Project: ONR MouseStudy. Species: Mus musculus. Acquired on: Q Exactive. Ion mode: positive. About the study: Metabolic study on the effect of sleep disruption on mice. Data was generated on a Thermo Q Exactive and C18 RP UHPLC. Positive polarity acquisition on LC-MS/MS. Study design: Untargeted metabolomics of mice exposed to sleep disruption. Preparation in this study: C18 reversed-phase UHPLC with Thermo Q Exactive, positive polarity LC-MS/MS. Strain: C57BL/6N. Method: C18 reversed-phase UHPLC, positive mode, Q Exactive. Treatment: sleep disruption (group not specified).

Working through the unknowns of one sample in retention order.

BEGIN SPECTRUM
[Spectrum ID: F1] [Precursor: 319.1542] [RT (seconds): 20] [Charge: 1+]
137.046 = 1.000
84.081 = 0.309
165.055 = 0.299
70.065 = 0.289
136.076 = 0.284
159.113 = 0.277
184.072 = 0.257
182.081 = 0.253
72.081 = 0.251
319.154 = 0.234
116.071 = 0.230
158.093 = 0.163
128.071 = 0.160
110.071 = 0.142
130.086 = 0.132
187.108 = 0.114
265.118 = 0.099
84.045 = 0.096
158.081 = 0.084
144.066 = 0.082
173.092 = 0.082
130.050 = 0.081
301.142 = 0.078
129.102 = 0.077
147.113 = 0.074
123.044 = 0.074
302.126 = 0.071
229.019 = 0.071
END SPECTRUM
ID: Fragments with one fitting formula: 173.092 C7H13N2O3+, 159.113 C7H15N2O2+, 147.113 C6H15N2O2+, 144.066 C6H10NO3+, 136.076 C8H10NO+, 130.086 C6H12NO2+, 130.050 C5H8NO3+, 129.102 C6H13N2O+, 128.071 C6H10NO2+, 123.044 C7H7O2+, 116.071 C5H10NO2+, 84.081 C5H10N+, 84.045 C4H6NO+, 72.081 C4H10N+, 70.065 C4H8N+. Formula: undetermined. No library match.

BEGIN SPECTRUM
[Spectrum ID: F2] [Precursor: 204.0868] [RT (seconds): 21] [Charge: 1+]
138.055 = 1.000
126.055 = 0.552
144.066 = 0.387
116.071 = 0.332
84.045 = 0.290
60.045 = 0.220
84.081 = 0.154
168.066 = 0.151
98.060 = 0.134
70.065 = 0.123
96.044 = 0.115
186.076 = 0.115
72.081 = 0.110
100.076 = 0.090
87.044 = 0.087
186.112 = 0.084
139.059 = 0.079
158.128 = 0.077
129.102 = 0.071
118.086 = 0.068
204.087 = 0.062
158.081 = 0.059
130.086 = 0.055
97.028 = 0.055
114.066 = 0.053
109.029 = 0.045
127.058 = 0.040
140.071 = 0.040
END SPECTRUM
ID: [M+H-H2O]+ of C8H15NO6; probably N-acetylglucosamine, CC(=O)NC1C(O)OC(CO)C(O)C1O or a near isomer. Class: Organooxygen compounds. (p = 0.75).
Assigned peaks: 204.087: C8H14NO5+ (precursor) | 186.076: C8H12NO4+ (loss of H2O) | 168.066: C8H10NO3+ (loss of 2 H2O) | 158.081: C7H12NO3+ (loss of CH2O2) | 144.066: C6H10NO3+ (loss of C2H4O2) | 138.055: C7H8NO2+ (loss of CH6O3) | 130.086: C6H12NO2+ (loss of C2H2O3) | 126.055: C6H8NO2+ (loss of C2H6O3) | 118.086: C5H12NO2+ (loss of C3H2O3) | 116.071: C5H10NO2+ (loss of C3H4O3) | 109.029: C6H5O2+ (loss of C2H9NO3) | 100.076: C5H10NO+ (loss of C3H4O4) | 98.060: C5H8NO+ (loss of C3H6O4) | 97.028: C5H5O2+ (loss of C3H9NO3) | 96.044: C5H6NO+ (loss of C3H8O4) | 87.044: C4H7O2+ (loss of C4H7NO3) | 84.081: C5H10N+ (loss of C3H4O5) | 84.045: C4H6NO+ (loss of C4H8O4) | 72.081: C4H10N+ (loss of C4H4O5) | 70.065: C4H8N+ (loss of C4H6O5) | 60.045: C2H6NO+ (loss of C6H8O4)
Ranked candidates for C8H15NO6 [M+H-H2O]+: N-acetylglucosamine, CC(=O)NC1C(O)OC(CO)C(O)C1O, p=0.44 | N-Acetyl-D-Mannosamine, CC(=O)NC(C=O)C(O)C(O)C(O)CO, p=0.05 | CC(=O)NC1C(O)C(O)OC(CO)C1O, p=0.04 | other, p=0.47

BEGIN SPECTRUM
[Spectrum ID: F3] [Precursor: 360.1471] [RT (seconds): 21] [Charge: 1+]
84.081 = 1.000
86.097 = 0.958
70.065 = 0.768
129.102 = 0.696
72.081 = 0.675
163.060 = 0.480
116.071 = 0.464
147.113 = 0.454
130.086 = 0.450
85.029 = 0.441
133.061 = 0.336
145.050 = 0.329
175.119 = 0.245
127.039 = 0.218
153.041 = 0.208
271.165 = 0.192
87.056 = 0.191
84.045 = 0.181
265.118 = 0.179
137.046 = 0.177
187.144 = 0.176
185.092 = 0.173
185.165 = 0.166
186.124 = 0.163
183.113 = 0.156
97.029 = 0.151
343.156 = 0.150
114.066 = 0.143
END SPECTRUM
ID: Fragments with one fitting formula: 147.113 C6H15N2O2+, 130.086 C6H12NO2+, 129.102 C6H13N2O+, 127.039 C6H7O3+, 116.071 C5H10NO2+, 97.029 C5H5O2+, 87.056 C3H7N2O+, 86.097 C5H12N+, 85.029 C4H5O2+, 84.081 C5H10N+, 84.045 C4H6NO+, 72.081 C4H10N+, 70.065 C4H8N+. Formula: undetermined. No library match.
